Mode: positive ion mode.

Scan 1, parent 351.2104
MAIN PEAKS | 349.1934; 351.2094
OTHER PEAKS | 99.0423; 105.0326; 109.0992; 133.0975; 149.0577; 157.0863 [C8H13O3+]; 163.0708; 165.1272 [C11H17O+]; 215.0194; 291.1917 [C16H28NaO3+ (loss of C2H4O2)]; 333.1948; 349.2296
Assignment: Best ion formula, uncertain: C18H32NaO5+. A better scan would help confirm this. Observed at 5.6 min.

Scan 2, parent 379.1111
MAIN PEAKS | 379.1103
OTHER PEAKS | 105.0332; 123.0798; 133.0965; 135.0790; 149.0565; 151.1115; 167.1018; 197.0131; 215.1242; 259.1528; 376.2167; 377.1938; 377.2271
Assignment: Best ion formula, uncertain: C20H20NaO6+. A better scan would help confirm this. Observed at 5.6 min.

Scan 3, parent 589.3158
MAIN PEAKS | 125.0948 [C8H13O+]; 171.0995 [C9H15O3+]; 189.1096; 213.1091; 227.1250 [C12H19O4+]; 383.2016 [C20H31O7+]; 397.2181 [C21H33O7+]; 401.2136 [C20H33O8+]; 415.2291 [C21H35O8+]
OTHER PEAKS | 153.0884; 157.0840 [C8H13O3+]; 175.0937; 553.2951 [C29H45O10+ (loss of 2 H2O)]; 571.3057 [C29H47O11+ (loss of H2O)]
Assignment: Best ion formula, uncertain: C29H49O12+. Another ion of the same compound would help confirm this. Observed at 5.6 min.

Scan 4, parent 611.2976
MAIN PEAKS | 611.2979 [precursor]
OTHER PEAKS | 189.1104 [C9H17O4+]; 197.0763 [C8H14NaO4+]; 211.0906; 213.1091 [C9H18NaO4+]; 227.1238 [C10H20NaO4+]; 365.1342; 401.2104 [C18H34NaO8+]; 423.1942 [C20H32NaO8+]; 424.1974; 437.2095 [C21H34NaO8+]; 438.2224; 553.2603; 609.3083
Assignment: Best ion formula, uncertain: C29H48NaO12+. Observed at 5.7 min.

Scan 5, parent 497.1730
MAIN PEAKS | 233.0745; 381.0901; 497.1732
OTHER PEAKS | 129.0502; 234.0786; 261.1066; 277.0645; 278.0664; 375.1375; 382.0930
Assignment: Best ion formula, uncertain: C25H30NaO9+. A better scan would help confirm this. Observed at 5.7 min.

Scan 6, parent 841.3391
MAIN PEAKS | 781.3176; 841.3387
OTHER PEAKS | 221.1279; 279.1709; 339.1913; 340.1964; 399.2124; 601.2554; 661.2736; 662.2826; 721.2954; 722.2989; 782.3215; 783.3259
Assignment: Mass differences fit C2H4O2 to 781.3176, C6H12O6 to 661.2736. No formula scored well. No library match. Observed at 5.7 min.

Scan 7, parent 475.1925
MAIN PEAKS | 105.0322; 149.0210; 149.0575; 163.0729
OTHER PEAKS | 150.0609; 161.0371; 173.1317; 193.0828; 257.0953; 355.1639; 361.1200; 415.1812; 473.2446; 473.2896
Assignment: Best ion formula, uncertain: C25H31O9+. Another ion of the same compound would help confirm this. Some main peaks are unassigned, so the spectrum may be mixed. Observed at 5.7 min.

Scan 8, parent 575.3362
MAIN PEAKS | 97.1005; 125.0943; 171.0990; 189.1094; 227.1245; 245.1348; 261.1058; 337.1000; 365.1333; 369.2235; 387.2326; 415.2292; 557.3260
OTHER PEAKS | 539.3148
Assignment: Best ion formula, uncertain: C29H51O11+. Some main peaks are unassigned, so the spectrum may be mixed. Observed at 5.7 min.

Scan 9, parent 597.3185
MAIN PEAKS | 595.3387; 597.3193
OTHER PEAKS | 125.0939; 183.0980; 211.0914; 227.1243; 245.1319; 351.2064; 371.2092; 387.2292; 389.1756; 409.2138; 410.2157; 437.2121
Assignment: Best ion formula, uncertain: C29H50NaO11+. Another ion of the same compound would help confirm this. Observed at 5.8 min.

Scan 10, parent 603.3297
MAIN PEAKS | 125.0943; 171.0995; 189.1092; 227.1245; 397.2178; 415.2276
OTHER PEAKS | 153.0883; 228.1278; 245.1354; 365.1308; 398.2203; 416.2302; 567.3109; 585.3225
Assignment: Best ion formula, uncertain: C30H49O12+. What was isolated is the M+2 isotope of that ion. Observed at 5.8 min.

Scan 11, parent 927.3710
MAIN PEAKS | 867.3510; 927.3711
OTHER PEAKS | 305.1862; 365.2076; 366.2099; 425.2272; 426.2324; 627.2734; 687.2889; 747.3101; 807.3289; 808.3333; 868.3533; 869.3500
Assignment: Mass differences fit C2H4O2 to 867.3510, C6H12O6 to 747.3101. No formula scored well. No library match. Observed at 5.9 min.

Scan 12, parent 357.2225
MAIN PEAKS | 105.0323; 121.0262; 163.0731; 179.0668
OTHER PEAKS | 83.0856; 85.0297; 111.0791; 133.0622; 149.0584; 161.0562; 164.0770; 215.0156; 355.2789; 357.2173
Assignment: Fragments with one fitting formula: 85.0297 C4H5O2+, 83.0856 C6H11+. No formula scored well. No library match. Observed at 5.9 min.

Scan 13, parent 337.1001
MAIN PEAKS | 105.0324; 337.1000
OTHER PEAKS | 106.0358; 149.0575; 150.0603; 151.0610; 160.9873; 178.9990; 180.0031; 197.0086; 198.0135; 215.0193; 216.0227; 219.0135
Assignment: No formula scored well. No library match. Observed at 6.0 min.

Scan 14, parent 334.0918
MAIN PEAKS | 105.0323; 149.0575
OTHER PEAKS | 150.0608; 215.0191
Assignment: No formula scored well. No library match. Observed at 6.0 min.

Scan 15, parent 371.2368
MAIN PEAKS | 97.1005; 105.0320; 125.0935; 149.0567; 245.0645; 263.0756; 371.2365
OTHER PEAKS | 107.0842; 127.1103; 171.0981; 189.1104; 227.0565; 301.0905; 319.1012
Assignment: Fragments with one fitting formula: 97.1005 C7H13+. No formula scored well. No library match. Observed at 6.2 min.

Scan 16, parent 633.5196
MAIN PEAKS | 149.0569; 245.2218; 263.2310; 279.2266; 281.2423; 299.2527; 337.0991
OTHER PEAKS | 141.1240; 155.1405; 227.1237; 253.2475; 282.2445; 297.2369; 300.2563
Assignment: No formula scored well. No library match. Observed at 6.2 min.

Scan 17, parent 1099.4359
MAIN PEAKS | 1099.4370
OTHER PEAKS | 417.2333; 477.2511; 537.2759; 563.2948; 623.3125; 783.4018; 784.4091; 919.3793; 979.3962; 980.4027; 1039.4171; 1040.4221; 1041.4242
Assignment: Mass differences fit C2H4O2 to 1039.4171, C6H12O6 to 919.3793. No formula scored well. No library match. Observed at 6.2 min.

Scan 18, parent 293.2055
MAIN PEAKS | 95.0479; 105.0312 [C5H6NaO+]; 151.1086 [C8H16NaO+]; 215.0166; 293.2055 [precursor]
OTHER PEAKS | 79.0545 [C6H7+]; 105.0698 [C8H9+]; 107.0844; 109.0992; 147.1134; 149.0574 [C7H10NaO2+]; 165.1215; 178.9978; 197.0090
Assignment: Best ion formula, uncertain: C16H30NaO3+. A better scan would help confirm this. Observed at 6.3 min.

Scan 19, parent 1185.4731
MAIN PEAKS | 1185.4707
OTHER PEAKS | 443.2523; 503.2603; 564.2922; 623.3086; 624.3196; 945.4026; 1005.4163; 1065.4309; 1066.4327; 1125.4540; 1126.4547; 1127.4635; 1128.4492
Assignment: Mass differences fit C2H4O2 to 1125.4540, C6H12O6 to 1005.4163. No formula scored well. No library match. Observed at 6.3 min.

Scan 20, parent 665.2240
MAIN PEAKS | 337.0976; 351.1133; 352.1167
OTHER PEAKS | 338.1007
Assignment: Tentative formulas, best first: C35H37O13+ 0.14; C28H41O18+ 0.08. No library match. Observed at 6.4 min.

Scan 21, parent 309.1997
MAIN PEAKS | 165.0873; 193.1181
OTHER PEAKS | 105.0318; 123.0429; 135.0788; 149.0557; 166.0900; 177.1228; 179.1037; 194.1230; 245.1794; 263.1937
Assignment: Tentative formulas, best first: C13H29N2O6+ 0.12. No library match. Observed at 6.4 min.

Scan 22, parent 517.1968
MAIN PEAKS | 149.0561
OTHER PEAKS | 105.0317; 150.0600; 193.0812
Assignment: Tentative formulas, best first: C25H35NaO8P+ 0.10. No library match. Observed at 6.5 min.

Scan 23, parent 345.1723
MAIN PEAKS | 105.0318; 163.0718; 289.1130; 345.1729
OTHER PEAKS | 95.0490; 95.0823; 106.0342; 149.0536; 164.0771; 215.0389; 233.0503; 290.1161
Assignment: Best ion formula, uncertain: C20H25O5+. This spectrum alone may not be enough to confirm it. Observed at 6.5 min.

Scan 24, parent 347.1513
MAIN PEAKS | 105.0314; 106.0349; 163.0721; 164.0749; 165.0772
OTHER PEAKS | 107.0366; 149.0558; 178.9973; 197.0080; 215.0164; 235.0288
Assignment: Best ion formula, uncertain: C19H23O6+. This spectrum alone may not be enough to confirm it. Some main peaks are unassigned, so the spectrum may be mixed. Observed at 6.6 min.

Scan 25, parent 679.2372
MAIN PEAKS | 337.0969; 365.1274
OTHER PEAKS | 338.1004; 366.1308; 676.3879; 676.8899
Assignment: Tentative formulas, best first: C36H39O13+ 0.20. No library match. Observed at 6.6 min.

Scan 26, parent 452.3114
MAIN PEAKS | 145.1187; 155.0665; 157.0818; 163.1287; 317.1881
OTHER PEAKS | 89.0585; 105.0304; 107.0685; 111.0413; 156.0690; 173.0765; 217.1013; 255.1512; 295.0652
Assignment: Fragments with one fitting formula: 107.0685 C4H11O3+, 89.0585 C4H9O2+. No formula scored well. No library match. Observed at 6.7 min.

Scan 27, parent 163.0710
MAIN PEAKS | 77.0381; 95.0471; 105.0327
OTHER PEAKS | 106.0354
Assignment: No formula scored well. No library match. Observed at 6.7 min.

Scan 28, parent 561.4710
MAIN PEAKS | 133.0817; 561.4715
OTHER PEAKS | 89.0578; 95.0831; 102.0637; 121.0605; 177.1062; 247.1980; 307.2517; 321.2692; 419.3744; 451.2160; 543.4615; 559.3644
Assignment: Mass differences fit H2O to 543.4615. Fragments with one fitting formula: 89.0578 C4H9O2+. No formula scored well. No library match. Observed at 6.9 min.

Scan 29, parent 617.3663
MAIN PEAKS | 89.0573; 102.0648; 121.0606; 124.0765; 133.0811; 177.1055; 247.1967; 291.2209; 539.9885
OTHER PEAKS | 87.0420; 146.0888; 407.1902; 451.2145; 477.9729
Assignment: No formula scored well. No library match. Observed at 6.9 min.

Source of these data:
Species: Homo sapiens
Acquired on: maXis
Preparation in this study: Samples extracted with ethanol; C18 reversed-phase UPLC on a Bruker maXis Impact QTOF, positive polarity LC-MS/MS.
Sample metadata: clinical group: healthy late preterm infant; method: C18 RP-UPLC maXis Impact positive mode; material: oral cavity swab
